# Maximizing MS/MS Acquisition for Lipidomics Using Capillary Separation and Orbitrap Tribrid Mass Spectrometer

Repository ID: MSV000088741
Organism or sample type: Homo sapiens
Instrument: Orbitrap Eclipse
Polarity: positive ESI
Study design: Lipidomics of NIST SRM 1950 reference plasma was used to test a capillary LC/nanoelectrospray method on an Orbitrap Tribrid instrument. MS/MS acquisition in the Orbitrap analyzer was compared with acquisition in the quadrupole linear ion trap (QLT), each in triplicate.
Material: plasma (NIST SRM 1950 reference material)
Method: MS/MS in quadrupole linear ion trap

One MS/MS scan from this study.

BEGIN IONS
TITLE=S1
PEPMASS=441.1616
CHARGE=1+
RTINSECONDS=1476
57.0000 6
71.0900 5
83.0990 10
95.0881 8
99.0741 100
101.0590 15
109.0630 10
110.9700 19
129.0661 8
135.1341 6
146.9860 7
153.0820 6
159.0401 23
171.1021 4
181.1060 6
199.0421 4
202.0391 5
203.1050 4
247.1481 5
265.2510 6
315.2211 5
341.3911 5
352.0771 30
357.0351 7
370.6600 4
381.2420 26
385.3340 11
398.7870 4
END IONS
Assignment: No formula scored well. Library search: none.
